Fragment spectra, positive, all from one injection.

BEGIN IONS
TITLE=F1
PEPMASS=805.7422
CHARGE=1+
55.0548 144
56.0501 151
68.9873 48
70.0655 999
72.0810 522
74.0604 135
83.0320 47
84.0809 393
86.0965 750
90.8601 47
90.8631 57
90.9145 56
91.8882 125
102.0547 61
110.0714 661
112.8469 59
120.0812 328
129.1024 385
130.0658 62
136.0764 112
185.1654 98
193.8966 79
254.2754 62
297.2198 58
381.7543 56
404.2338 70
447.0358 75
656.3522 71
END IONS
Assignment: Fragments with one fitting formula: 136.0764 C8H10NO+, 129.1024 C6H13N2O+, 120.0812 C8H10N+, 110.0714 C5H8N3+, 102.0547 C4H8NO2+, 86.0965 C5H12N+, 84.0809 C5H10N+, 74.0604 C3H8NO+, 72.0810 C4H10N+, 70.0655 C4H8N+. Eluted at 232 s.

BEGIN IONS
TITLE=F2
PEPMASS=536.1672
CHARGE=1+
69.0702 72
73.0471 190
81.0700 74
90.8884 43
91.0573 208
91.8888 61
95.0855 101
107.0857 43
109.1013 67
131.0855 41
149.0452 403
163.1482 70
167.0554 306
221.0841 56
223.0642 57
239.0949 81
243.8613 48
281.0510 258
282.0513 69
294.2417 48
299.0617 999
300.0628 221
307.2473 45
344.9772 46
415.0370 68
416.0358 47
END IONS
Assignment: Fragments with one fitting formula: 163.1482 C12H19+, 109.1013 C8H13+, 95.0855 C7H11+, 81.0700 C6H9+, 69.0702 C5H9+. Eluted at 384 s.

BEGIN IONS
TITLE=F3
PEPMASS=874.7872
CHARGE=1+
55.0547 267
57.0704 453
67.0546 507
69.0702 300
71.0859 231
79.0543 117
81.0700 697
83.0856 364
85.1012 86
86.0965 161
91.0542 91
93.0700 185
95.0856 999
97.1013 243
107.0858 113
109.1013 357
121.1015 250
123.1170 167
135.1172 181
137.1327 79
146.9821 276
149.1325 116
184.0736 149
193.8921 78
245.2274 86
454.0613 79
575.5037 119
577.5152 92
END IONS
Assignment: Ion formula probably C55H104NO6+. Eluted at 436 s.
Peak formulas, by exact mass: m/z 55.0547 C4H7+; m/z 57.0704 C4H9+; m/z 67.0546 C5H7+; m/z 69.0702 C5H9+; m/z 71.0859 C5H11+; m/z 79.0543 C6H7+; m/z 81.0700 C6H9+; m/z 83.0856 C6H11+; m/z 85.1012 C6H13+; m/z 91.0542 C7H7+; m/z 93.0700 C7H9+; m/z 95.0856 C7H11+; m/z 97.1013 C7H13+; m/z 107.0858 C8H11+; m/z 109.1013 C8H13+; m/z 121.1015 C9H13+; m/z 123.1170 C9H15+; m/z 135.1172 C10H15+; m/z 137.1327 C10H17+; m/z 149.1325 C11H17+; m/z 184.0736 C9H12O4+•; m/z 245.2274 C18H29+; m/z 575.5037 C37H67O4+

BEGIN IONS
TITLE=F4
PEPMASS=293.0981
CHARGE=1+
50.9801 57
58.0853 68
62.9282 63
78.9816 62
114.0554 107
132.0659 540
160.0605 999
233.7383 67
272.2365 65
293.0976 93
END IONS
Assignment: [M+H]+ of C10H16N2O8; probably EDTA, O=C(O)CN(CCN(CC(=O)O)CC(=O)O)CC(=O)O or a near isomer. Likely class: Carboxylic acids and derivatives. Eluted at 591 s.
Peak formulas, by exact mass: m/z 114.0554 C5H8NO2+; m/z 132.0659 C5H10NO3+; m/z 160.0605 C6H10NO4+; m/z 293.0976 C10H17N2O8+ (precursor)
Chance of each structure for C10H16N2O8 [M+H]+: EDTA, O=C(O)CN(CCN(CC(=O)O)CC(=O)O)CC(=O)O 0.46; other 0.54

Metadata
Organism: Homo sapiens
Mass spectrometer: Q Exactive
Study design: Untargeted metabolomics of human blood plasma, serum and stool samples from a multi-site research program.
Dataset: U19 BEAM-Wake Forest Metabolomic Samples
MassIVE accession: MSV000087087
